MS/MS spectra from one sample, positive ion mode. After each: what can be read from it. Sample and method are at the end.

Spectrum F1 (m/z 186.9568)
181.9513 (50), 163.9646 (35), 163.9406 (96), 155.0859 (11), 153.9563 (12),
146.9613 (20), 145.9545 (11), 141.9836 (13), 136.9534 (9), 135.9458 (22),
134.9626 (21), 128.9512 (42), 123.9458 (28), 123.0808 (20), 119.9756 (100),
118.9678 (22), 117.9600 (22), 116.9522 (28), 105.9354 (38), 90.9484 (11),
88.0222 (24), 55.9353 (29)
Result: Likely inorganic or metal-containing ion. It comes off at 8.3 min.

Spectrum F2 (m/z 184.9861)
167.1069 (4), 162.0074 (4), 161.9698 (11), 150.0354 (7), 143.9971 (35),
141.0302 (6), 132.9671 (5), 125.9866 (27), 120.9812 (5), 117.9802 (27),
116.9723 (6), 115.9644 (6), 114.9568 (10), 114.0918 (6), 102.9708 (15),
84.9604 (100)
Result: Likely inorganic or metal-containing ion. It comes off at 8.3 min.

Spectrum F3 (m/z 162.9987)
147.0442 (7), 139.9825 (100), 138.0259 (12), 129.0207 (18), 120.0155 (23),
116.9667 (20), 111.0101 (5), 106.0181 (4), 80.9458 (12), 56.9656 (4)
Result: Likely inorganic or metal-containing ion. This scan alone may not settle the call. It comes off at 8.3 min.

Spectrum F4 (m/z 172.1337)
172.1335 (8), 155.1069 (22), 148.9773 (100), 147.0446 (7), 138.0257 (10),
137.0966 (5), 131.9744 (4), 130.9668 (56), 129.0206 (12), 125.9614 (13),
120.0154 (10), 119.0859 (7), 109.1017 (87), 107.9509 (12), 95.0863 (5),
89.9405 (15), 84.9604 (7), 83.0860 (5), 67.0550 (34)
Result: Likely formula C9H14O2 ([M+NH4]+, ion C9H18NO2+). Much of the strong signal is not assigned to this ion. It comes off at 8.3 min.

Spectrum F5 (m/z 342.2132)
163.1332 (100) <C8H19O3+>, 107.0709 (26) <C4H11O3+>, 101.0967 (9) <C6H13O+>, 89.0604 (19) <C4H9O2+>, 85.0291 (4) <C4H5O2+>
Result: Likely CCCCOCCOCCOC1OC(CO)C(O)C(O)C1O or a close isomer (C14H28O8, [M+NH4]+). Class: Organooxygen compounds. It comes off at 8.4 min.
Possible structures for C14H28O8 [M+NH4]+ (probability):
- CCCCOCCOCCOC1OC(CO)C(O)C(O)C1O, p=0.74
- none of these, p=0.26

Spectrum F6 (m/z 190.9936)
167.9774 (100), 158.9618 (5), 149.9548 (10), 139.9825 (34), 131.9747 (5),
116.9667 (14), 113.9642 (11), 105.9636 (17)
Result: Likely inorganic or metal-containing ion. It comes off at 8.4 min.

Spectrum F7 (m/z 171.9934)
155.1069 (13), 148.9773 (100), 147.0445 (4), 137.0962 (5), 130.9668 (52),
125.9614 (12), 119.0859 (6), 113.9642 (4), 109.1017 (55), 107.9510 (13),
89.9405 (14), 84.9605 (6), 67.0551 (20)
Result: Reads as iron adduct ion (FeC4H8N2O2+). It comes off at 8.4 min.

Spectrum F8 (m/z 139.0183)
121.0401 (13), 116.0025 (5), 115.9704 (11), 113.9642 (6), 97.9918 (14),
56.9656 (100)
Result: Reads as calcium adduct ion (CaC4H7N2O+). This scan alone may not settle the call. It comes off at 8.5 min.

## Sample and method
Organism: Piper betle
MS platform: Q Exactive
Run details: material: leaf
Dataset: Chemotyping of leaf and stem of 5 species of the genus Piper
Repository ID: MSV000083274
